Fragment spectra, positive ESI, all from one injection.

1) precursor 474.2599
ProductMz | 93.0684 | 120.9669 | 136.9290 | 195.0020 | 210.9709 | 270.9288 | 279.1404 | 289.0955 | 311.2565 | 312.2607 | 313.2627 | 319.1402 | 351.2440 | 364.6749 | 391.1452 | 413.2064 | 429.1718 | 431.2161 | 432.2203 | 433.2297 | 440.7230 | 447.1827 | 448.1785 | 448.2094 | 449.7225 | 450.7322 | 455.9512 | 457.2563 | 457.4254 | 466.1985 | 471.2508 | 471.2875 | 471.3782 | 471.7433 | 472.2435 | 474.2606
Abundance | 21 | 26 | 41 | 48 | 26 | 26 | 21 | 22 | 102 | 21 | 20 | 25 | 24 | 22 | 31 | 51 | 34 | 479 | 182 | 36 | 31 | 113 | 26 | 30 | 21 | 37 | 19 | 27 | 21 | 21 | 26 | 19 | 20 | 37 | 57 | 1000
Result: Best ion formula, uncertain: C21H42NNaO7P+. Retention time: 6.6 min.

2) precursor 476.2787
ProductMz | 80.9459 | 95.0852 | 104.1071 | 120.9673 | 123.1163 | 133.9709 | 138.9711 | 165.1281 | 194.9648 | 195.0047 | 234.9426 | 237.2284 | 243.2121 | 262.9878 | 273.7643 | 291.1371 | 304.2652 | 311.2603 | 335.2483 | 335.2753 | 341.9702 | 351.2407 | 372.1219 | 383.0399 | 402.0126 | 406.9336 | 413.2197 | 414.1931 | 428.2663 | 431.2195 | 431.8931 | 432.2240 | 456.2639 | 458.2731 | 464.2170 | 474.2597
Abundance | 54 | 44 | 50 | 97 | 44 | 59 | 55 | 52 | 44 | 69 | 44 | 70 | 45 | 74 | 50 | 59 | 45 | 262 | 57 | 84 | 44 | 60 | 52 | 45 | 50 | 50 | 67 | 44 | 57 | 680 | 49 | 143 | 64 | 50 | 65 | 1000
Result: The ion is C23H43NO7P+. This scan alone may not settle the call. Retention time: 6.5 min.

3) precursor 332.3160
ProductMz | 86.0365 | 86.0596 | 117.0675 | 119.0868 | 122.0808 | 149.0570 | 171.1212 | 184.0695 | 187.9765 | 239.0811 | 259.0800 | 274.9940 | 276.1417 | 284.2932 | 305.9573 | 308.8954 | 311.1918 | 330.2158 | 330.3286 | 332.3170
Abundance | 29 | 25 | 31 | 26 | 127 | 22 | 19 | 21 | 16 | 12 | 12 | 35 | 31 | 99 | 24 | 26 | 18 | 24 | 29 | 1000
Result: Best ion formula, uncertain: C19H42NO3+. This scan alone may not settle the call. Retention time: 6.7 min.

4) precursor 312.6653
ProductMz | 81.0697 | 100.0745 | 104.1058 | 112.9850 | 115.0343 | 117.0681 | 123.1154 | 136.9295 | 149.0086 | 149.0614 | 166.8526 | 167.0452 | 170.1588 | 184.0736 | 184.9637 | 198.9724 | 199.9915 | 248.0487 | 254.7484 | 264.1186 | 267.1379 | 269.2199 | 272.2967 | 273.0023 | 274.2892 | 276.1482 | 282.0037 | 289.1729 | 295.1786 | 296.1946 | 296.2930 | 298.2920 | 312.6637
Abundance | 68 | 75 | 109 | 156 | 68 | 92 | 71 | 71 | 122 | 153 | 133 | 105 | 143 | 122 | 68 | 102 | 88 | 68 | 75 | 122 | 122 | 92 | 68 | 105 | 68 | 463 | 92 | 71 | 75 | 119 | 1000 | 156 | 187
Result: Fragments with one fitting formula: 81.0697 C6H9+. No confident formula. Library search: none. Retention time: 6.7 min.

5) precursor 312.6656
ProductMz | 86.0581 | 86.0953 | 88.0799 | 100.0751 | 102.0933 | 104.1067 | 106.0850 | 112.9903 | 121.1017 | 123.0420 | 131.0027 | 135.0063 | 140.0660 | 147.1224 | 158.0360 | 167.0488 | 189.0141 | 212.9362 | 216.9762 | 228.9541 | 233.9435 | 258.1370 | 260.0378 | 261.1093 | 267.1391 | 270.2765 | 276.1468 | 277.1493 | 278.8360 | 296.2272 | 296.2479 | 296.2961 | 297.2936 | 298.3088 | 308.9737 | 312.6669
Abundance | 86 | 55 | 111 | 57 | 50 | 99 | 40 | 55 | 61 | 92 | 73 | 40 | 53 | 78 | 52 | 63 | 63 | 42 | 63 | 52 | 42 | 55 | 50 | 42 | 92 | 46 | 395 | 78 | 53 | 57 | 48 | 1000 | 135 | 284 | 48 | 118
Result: Fragments with one fitting formula: 104.1067 C5H14NO+. No confident formula. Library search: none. Retention time: 6.7 min.

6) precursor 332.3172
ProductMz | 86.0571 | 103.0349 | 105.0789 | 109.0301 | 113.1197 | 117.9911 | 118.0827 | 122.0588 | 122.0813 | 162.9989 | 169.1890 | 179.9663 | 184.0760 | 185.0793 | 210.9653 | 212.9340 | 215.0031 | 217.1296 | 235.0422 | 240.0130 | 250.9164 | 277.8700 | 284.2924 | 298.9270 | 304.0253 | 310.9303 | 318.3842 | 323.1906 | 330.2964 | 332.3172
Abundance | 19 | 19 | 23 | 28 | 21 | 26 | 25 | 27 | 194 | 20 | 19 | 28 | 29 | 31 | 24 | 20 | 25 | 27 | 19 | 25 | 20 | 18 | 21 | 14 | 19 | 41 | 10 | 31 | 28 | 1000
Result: Best ion formula, uncertain: C19H42NO3+. This scan alone may not settle the call. Retention time: 6.7 min.

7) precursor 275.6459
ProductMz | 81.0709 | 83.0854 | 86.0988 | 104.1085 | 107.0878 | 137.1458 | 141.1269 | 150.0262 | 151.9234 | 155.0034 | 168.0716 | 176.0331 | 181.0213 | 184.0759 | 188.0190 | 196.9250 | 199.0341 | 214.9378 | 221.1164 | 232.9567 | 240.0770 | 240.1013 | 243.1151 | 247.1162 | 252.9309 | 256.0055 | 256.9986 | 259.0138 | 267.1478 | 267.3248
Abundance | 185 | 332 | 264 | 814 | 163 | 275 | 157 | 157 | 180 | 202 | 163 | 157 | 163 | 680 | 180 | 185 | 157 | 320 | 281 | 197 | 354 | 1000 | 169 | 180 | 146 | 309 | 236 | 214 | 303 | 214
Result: No confident formula. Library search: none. Retention time: 6.6 min.

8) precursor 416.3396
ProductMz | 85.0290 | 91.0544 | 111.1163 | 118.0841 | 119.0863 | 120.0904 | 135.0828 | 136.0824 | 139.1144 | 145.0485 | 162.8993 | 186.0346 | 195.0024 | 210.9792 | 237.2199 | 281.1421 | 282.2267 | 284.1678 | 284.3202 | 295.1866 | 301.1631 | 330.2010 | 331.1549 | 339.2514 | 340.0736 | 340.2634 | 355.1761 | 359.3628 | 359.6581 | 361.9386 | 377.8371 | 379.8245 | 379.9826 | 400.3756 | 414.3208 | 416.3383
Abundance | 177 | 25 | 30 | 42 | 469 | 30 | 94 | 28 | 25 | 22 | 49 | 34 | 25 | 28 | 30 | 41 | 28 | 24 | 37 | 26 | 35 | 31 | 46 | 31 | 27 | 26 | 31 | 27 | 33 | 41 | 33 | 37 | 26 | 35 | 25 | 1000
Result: Fragments with one fitting formula: 119.0863 C9H11+, 91.0544 C7H7+, 85.0290 C4H5O2+. No confident formula. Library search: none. Retention time: 6.7 min.

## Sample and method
Organism: Mus musculus
Mass spectrometer: Bruker impact HD (Q-TOF)
Preparation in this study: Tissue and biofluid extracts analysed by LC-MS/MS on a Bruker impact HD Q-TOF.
Material: fetal intestine
Treatment: saline (vehicle control)
Time: embryonic day 17.5
Dataset: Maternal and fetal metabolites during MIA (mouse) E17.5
Tags: Microbiome, pregnancy, fetomaternal
Accession: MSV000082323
